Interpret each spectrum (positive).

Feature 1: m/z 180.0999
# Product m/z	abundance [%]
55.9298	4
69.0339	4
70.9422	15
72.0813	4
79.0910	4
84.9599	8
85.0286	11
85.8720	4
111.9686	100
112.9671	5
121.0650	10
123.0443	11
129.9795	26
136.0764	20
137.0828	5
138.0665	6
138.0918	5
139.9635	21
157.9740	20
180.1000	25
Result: The ion is C8H15NNaO2+. This ion alone may not settle the call. Much of the strong signal is not assigned to this ion. Retention 0.8 min.

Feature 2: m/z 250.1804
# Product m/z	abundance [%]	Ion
52.9338	3
58.0658	5	C3H8N+
59.0497	100	C3H7O+
80.9480	7
91.8925	4
117.0913	12	C6H13O2+
139.0834	4
165.8901	4
177.8513	5
191.1047	92
192.1078	7
208.2670	4
250.1805	23	C15H24NO2+ precursor
Result: Ion formula probably C15H24NO2+. This ion alone may not settle the call. Retention 2.7 min.

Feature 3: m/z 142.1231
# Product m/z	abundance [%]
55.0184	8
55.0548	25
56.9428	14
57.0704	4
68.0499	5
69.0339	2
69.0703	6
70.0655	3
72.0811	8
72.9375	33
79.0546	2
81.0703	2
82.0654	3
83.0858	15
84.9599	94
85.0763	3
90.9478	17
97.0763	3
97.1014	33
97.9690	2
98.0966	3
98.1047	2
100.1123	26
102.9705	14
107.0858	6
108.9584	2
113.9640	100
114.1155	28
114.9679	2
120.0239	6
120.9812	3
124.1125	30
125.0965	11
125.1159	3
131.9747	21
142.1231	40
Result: The ion is C8H16NO+. Much of the strong signal is not assigned to this ion. Retention 1.1 min.

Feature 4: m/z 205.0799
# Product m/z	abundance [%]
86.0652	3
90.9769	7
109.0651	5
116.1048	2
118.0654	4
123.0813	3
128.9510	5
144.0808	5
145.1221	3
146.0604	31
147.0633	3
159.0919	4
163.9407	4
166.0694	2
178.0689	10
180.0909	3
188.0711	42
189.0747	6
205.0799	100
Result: Losses from the precursor: HCN to 178.0689. Fragments with one fitting formula: 159.0919 C10H11N2+, 144.0808 C10H10N+, 118.0654 C8H8N+. Formula: undetermined. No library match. Retention 1.4 min.

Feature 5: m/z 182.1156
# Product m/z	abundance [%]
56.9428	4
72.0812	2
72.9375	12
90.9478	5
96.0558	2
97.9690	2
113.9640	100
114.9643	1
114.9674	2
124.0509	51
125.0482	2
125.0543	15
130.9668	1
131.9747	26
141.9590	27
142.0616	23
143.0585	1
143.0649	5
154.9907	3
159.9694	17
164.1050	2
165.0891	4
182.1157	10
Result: The ion is C8H17NNaO2+. This ion alone may not settle the call. Retention 1.1 min.

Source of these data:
Sample origin: Homo sapiens
Mass spectrometer: Q Exactive
Study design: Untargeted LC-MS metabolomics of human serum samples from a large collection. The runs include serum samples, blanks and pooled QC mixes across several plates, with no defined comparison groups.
Run details: material: serum
Title: U19 T1000 Serum Untargeted Metabolomics
MassIVE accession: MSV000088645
